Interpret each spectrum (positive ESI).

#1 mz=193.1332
80.0493=19 82.0645=32 95.0604=54(C5H7N2+ loss of C6H10O) 121.0756=59(C7H9N2+ loss of C4H8O) 123.0915=147(C7H11N2+ loss of C4H6O) 137.0707=30
150.0787=858 193.1337=999(C11H17N2O+ precursor)
Interpretation: C11H17N2O+; most likely C11H16N2O as [M+H]+. No structure assigned. RT 289 s.
Possible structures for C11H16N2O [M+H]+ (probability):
Le-pyrrolopyrazine B, CC(C)Cc1ncc2n(c1=O)CCC2 (0.22)
Le-pyrrolopyrazine C, CCC(C)c1ncc2n(c1=O)CCC2 (0.08)
none of these (0.70)

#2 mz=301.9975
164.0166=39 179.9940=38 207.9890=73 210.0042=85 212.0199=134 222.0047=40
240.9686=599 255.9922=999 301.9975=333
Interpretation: Reads as metal adduct ion. RT 414 s.

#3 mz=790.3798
105.0696=458(C8H9+) 121.0648=198(C8H9O+) 147.0651=50(C6H11O4+) 267.1239=73(C14H19O5+) 387.1804=373(C22H27O6+) 404.2065=143(C22H30NO6+)
406.1524=41(C20H24NO8+) 409.1624=999
Interpretation: C44H56NO12+; most likely C22H26O6 as [2M+NH4]+. No structure assigned. Another ion of the same compound would help confirm this. RT 550 s.

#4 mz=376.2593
125.0708=25(C6H9N2O+) 191.1188=14(C11H15N2O+ loss of C10H19NO2) 209.1288=123(C11H17N2O2+ loss of C10H17NO) 210.1319=15 218.1289=62(C12H16N3O+ loss of C9H18O2) 275.1761=74(C16H23N2O2+ loss of C5H11NO)
292.2024=141(C16H26N3O2+ loss of C5H8O) 302.1870=115(C17H24N3O2+ loss of C4H10O) 343.2262=5 358.2499=6(C21H32N3O2+ loss of H2O) 376.2598=999(C21H34N3O3+ precursor)
Interpretation: [M+H]+ of C21H33N3O3; best candidate, uncertain: CC(C)(C)C(=O)Nc1cc(NC(=O)C(C)(C)C)cc(NC(=O)C(C)(C)C)c1. Likely class: Benzene and substituted derivatives. RT 568 s.
Possible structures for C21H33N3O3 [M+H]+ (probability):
CC(C)(C)C(=O)Nc1cc(NC(=O)C(C)(C)C)cc(NC(=O)C(C)(C)C)c1 (0.69)
none of these (0.31)

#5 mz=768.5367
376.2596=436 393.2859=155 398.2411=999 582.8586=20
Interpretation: Ion formula probably C42H70N7O6+. Another ion of the same compound would help confirm this. RT 572 s.

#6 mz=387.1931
83.0485=92(C5H7O+) 101.0603=37 119.0491=35 147.1168=43(C11H15+) 175.0157=999 231.0784=57(C12H11N2O3+ loss of C9H16O2)
331.1310=577(C17H19N2O5+ loss of C4H8) 387.1932=439(C21H27N2O5+ precursor)
Interpretation: Ion formula probably C21H27N2O5+. A better scan would help confirm this. RT 599 s.

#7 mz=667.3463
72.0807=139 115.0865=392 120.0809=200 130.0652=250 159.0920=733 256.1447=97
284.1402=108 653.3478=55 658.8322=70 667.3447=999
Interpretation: By mass alone: 115.0865 C5H11N2O+, 72.0807 C4H10N+. No confident formula. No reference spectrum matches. RT 670 s.

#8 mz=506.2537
83.0485=49(C5H7O+) 105.0697=999(C8H9+) 119.0491=121(C8H7O+) 249.1124=168(C14H17O4+) 489.2262=167(C30H33O6+ loss of NH3)
Interpretation: C30H36NO6+; most likely C30H32O6 as [M+NH4]+. No structure assigned. RT 859 s.
Possible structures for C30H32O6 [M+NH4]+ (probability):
Cc1ccc(C2OCC(C3OC(c4ccc(C)cc4)OC4COC(c5ccc(C)cc5)OC43)O2)cc1 (0.11)
none of these (0.89)

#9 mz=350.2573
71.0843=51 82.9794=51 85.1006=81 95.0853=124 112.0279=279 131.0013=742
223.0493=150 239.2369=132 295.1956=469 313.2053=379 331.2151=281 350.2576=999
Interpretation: By mass alone: 85.1006 C6H13+, 71.0843 C5H11+. No confident formula. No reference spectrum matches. RT 882 s.

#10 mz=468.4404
81.0692=50(C6H9+) 85.0643=115(C5H9O+) 102.0910=365(C5H12NO+) 123.1168=57(C9H15+) 311.2953=629(C20H39O2+ loss of C9H19NO) 368.3537=312(C23H46NO2+ loss of C6H12O)
468.4412=999(C29H58NO3+ precursor)
Interpretation: [M+H]+ of C29H57NO3; probably CCCCCCCCCCCCCCCCCC(=O)OCCN1C(C)(C)CC(O)CC1(C)C or a near isomer. RT 898 s.
Possible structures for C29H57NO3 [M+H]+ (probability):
CCCCCCCCCCCCCCCCCC(=O)OCCN1C(C)(C)CC(O)CC1(C)C (0.71)
none of these (0.29)

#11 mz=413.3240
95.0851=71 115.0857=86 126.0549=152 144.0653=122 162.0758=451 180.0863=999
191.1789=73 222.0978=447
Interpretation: Formula candidates: C20H41N6O3+ (100% of fragment height). Top candidate: [M+H]+ of C20H40N6O3. Under C20H41N6O3+: peaks explained: 222.0978 C9H12N5O2+, 191.1789 C14H23+, 180.0863 C7H10N5O+, 162.0758 C7H8N5+, 144.0653 C6H10NO3+, 126.0549 C6H8NO2+, 115.0857 C5H11N2O+, 95.0851 C7H11+. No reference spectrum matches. RT 906 s.

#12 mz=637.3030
83.0485=39(C5H7O+) 91.0538=13 105.0697=7 133.1011=14 141.0702=13 147.1171=163(C11H15+)
151.0162=8 161.1329=19 163.0159=33 175.0158=16 189.1644=21 227.0475=20
239.0476=97 260.9931=24 283.1107=14 295.1109=35 337.0248=678 338.0286=77
393.0875=543(C15H23O8P2+) 394.0916=84 413.0562=13 449.1497=8 469.1188=103(C21H27O8P2+ loss of C12H24) 525.1818=231(C25H35O8P2+ loss of C8H16)
581.2437=334(C29H43O8P2+ loss of C4H8) 637.3053=999(C33H51O8P2+ precursor)
Interpretation: Ion formula probably C33H51O8P2+. A better scan would help confirm this. RT 949 s.

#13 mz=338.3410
69.0687=59(C5H9+) 71.0843=20(C5H11+) 72.0797=10(C4H10N+) 81.0691=56(C6H9+) 83.0845=120(C6H11+) 86.0591=33(C4H8NO+)
93.0690=48(C7H9+) 95.0849=77(C7H11+) 97.1004=118(C7H13+) 98.1027=7 100.0750=65(C5H10NO+) 109.1003=47(C8H13+)
111.0797=46(C7H11O+) 114.0905=54(C6H12NO+) 121.1007=46(C9H13+) 123.1165=28(C9H15+) 125.0954=26(C8H13O+) 128.1066=33(C7H14NO+)
135.1163=50(C10H15+) 139.1112=14(C9H15O+ loss of C13H29N) 149.1322=32(C11H17+ loss of C11H27NO) 153.1272=12(C10H17O+ loss of C12H27N) 163.1479=18(C12H19+ loss of C10H25NO) 167.1427=8(C11H19O+ loss of C11H25N)
170.1535=19(C10H20NO+ loss of C12H24) 184.1687=15(C11H22NO+ loss of C11H22) 198.1850=20(C12H24NO+ loss of C10H20) 212.2010=22(C13H26NO+ loss of C9H18) 226.2161=18(C14H28NO+ loss of C8H16) 240.2322=19(C15H30NO+ loss of C7H14)
254.2485=20(C16H32NO+ loss of C6H12) 268.2631=15(C17H34NO+ loss of C5H10) 282.2788=14(C18H36NO+ loss of C4H8) 303.3049=77(C22H39+ loss of H2O + NH3) 321.3149=189(C22H41O+ loss of NH3) 338.3413=999(C22H44NO+ precursor)
Interpretation: C22H44NO+; most likely C22H43NO as [M+H]+. No structure assigned. RT 1071 s.

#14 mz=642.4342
105.0693=999(C8H9+) 129.0545=52(C6H9O3+) 625.4093=243(C38H57O7+ loss of NH3)
Interpretation: Ion formula probably C38H60NO7+. RT 1140 s.
Possible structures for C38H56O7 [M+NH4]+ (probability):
CCCCCCCCCCCCCCCC(=O)OCC(O)C1OC(c2ccc(C)cc2)OC2COC(c3ccc(C)cc3)OC21 (in silico) (0.16)
none of these (0.84)

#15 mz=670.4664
70.0643=37 83.0482=15 91.0534=29 115.0862=130 119.0851=999(C9H11+) 135.0804=38
352.2867=15 519.3710=14 653.4412=159(C40H61O7+ loss of NH3) 668.5640=66
Interpretation: Ion formula probably C40H64NO7+. RT 1168 s.

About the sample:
Source given for the study: Burkholderia cenocepacia
Acquired on: impact II
Title: Burkholderia trimethoprim SCFM2vsLB
Accession: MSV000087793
